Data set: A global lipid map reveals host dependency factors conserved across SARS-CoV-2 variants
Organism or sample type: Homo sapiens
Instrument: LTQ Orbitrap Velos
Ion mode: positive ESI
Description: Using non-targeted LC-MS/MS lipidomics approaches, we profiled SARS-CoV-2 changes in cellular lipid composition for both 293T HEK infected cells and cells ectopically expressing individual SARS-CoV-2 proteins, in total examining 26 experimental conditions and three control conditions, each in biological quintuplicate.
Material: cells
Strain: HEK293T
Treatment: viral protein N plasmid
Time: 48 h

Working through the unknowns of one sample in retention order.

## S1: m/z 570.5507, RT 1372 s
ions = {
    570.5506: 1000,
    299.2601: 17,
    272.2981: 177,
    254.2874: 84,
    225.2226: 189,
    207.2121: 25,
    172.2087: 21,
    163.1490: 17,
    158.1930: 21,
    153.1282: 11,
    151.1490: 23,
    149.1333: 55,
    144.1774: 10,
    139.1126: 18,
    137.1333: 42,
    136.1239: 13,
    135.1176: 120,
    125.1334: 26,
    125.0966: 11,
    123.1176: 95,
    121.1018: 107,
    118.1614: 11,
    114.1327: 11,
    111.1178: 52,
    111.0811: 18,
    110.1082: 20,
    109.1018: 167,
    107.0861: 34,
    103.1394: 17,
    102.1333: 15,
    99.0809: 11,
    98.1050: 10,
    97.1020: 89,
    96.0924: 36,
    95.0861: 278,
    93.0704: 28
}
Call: Ion formula probably C35H72NO4+. This scan alone may not settle the call.
Peak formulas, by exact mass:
  93.0704 = C7H9+
  95.0861 = C7H11+
  97.1020 = C7H13+
  107.0861 = C8H11+
  109.1018 = C8H13+
  111.0811 = C7H11O+
  111.1178 = C8H15+
  121.1018 = C9H13+
  123.1176 = C9H15+
  125.1334 = C9H17+
  135.1176 = C10H15+
  137.1333 = C10H17+
  139.1126 = C9H15O+
  149.1333 = C11H17+
  151.1490 = C11H19+
  163.1490 = C12H19+
  207.2121 = C15H27+
  225.2226 = C15H29O+
  299.2601 = C18H35O3+
  570.5506 = C35H72NO4+ precursor

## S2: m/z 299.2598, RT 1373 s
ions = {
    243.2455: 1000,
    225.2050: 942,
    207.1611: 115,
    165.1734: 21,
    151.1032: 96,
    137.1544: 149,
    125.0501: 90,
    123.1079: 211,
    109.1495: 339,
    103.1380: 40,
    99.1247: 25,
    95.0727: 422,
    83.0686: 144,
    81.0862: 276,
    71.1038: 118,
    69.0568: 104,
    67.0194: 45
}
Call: Ion formula C18H35O3+; adduct and structure open. This scan alone may not settle the call. Some main peaks are unassigned, so the spectrum may be mixed.

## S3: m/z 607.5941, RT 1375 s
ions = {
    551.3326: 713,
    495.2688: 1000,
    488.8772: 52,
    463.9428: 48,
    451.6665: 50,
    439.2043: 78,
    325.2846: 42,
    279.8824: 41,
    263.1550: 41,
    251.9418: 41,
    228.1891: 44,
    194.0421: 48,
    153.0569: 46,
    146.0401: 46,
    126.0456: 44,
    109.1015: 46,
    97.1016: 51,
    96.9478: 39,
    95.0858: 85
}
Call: Small ions: 97.1016 C7H13+, 95.0858 C7H11+.

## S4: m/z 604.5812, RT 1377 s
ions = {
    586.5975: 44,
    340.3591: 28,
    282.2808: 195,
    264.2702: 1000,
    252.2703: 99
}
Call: Tentative formulas, best first: C41H75NNa+ (score 0.34, explains 65%); C38H74N3O2+ (score 0.30, explains 89%).

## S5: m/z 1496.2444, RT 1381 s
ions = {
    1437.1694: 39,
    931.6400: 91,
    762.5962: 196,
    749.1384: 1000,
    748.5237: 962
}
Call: Ion formula C84H173N2O14P2+; adduct and structure open. Another ion of the same compound would help confirm this. Some main peaks are unassigned, so the spectrum may be mixed.

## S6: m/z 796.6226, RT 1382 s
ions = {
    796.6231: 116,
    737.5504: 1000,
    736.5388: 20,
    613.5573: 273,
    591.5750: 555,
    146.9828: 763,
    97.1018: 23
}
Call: Ion formula probably C44H88NNaO7P+.
Peak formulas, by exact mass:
  146.9828 = C2H5NaO4P+
  591.5750 = C39H75O3+
  737.5504 = C41H79NaO7P+ (loss of C3H9N)
  796.6231 = C44H88NNaO7P+ precursor

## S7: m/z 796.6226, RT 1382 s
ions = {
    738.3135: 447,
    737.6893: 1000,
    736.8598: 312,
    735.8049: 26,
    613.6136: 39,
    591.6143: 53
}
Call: Ion formula probably C44H88NNaO7P+. This scan alone may not settle the call. Some main peaks are unassigned, so the spectrum may be mixed.

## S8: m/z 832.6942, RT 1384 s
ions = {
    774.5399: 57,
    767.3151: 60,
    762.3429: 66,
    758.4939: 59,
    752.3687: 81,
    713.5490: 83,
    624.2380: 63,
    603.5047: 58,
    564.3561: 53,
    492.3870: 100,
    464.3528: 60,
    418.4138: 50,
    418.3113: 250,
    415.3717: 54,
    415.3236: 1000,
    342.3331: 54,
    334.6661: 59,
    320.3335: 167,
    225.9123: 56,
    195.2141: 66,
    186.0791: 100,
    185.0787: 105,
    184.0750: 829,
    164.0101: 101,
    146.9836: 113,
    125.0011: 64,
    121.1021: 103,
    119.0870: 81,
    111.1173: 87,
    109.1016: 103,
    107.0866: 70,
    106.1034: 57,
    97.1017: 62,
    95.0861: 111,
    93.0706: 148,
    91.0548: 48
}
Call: Small ions: 121.1021 C9H13+, 111.1173 C8H15+, 109.1016 C8H13+, 107.0866 C8H11+, 97.1017 C7H13+, 95.0861 C7H11+, 93.0706 C7H9+.

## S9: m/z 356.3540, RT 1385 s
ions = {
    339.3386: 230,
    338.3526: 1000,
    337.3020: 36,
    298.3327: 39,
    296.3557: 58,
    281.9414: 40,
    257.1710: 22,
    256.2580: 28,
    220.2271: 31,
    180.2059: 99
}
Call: Ion formula probably C22H46NO2+. Some main peaks are unassigned, so the spectrum may be mixed.

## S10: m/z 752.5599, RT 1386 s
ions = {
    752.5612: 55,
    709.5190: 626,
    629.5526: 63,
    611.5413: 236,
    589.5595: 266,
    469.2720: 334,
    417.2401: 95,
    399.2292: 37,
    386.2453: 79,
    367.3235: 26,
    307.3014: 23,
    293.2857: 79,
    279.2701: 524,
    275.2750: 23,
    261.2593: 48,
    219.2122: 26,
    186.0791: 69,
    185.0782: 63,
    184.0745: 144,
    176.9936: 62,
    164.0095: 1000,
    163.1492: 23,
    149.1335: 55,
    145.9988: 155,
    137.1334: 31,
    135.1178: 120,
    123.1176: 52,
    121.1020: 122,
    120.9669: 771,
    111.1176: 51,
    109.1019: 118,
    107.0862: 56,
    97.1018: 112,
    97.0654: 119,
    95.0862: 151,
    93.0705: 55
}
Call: Ion formula probably C41H80NNaO7P+. Likely class: Glycerophospholipids. This scan alone may not settle the call.
Peak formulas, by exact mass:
  93.0705 = C7H9+
  95.0862 = C7H11+
  97.0654 = C6H9O+
  97.1018 = C7H13+
  107.0862 = C8H11+
  109.1019 = C8H13+
  111.1176 = C8H15+
  121.1020 = C9H13+
  123.1176 = C9H15+
  135.1178 = C10H15+
  145.9988 = C2H6NNaO3P+
  149.1335 = C11H17+
  164.0095 = C2H8NNaO4P+
  176.9936 = C3H7NaO5P+
  261.2593 = C19H33+
  279.2701 = C19H35O+
  293.2857 = C20H37O+
  386.2453 = C18H38NNaO4P+
  417.2401 = C19H39NaO6P+
  469.2720 = C23H43NaO6P+
  589.5595 = C39H73O3+
  611.5413 = C39H72NaO3+
  629.5526 = C39H74NaO4+
  709.5190 = C39H75NaO7P+ (loss of C2H5N)
  752.5612 = C41H80NNaO7P+ precursor

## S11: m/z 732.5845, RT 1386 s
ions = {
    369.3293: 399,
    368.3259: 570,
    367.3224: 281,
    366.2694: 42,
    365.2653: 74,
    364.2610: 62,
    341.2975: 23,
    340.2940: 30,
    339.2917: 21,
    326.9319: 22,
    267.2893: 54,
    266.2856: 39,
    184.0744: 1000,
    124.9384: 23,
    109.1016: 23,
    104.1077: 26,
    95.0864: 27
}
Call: Ion formula probably C41H81NO7P+. What was isolated is the M+2 isotope of that ion.

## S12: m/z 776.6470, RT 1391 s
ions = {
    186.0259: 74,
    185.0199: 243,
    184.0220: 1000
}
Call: Ion formula probably C44H89NO7P+. What was isolated is the M+2 isotope of that ion.

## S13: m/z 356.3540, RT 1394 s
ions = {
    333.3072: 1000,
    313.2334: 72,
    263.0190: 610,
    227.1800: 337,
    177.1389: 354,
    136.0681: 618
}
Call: Ion formula probably C22H46NO2+.

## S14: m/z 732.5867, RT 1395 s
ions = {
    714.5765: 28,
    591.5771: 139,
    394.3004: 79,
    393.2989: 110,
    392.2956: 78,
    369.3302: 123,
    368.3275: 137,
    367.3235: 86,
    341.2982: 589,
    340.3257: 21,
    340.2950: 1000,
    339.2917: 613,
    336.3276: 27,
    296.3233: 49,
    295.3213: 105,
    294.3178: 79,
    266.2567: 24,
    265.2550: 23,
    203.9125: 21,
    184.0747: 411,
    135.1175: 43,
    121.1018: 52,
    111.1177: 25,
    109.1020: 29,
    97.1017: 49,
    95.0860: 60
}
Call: Small ions: 121.1018 C9H13+, 95.0860 C7H11+.

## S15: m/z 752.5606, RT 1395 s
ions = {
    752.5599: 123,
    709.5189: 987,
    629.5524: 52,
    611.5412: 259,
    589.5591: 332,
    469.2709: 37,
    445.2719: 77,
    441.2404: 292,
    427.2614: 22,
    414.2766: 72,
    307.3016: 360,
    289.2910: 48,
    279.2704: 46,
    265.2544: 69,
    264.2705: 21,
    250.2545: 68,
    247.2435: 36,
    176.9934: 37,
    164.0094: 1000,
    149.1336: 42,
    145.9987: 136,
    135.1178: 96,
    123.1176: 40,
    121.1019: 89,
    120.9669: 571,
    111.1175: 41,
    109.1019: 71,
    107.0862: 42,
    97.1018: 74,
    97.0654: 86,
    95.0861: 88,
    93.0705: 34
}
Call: Ion formula probably C41H80NNaO7P+. This scan alone may not settle the call.
Peak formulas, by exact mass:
  95.0861 = C7H11+
  97.0654 = C6H9O+
  97.1018 = C7H13+
  107.0862 = C8H11+
  109.1019 = C8H13+
  111.1175 = C8H15+
  121.1019 = C9H13+
  123.1176 = C9H15+
  135.1178 = C10H15+
  145.9987 = C2H6NNaO3P+
  149.1336 = C11H17+
  164.0094 = C2H8NNaO4P+
  250.2545 = C17H32N+
  265.2544 = C18H33O+
  279.2704 = C19H35O+
  289.2910 = C21H37+
  307.3016 = C21H39O+
  414.2766 = C20H42NNaO4P+
  441.2404 = C21H39NaO6P+
  445.2719 = C21H43NaO6P+
  589.5591 = C39H73O3+
  611.5412 = C39H72NaO3+
  629.5524 = C39H74NaO4+
  709.5189 = C39H75NaO7P+ (loss of C2H5N)
  752.5599 = C41H80NNaO7P+ precursor

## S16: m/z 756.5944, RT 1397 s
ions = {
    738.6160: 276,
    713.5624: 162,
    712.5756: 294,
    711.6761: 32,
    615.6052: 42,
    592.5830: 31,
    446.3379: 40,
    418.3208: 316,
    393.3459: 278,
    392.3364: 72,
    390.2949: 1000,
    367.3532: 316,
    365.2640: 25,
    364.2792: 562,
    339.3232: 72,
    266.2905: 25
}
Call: Ion formula probably C43H83NO7P+. This scan alone may not settle the call.
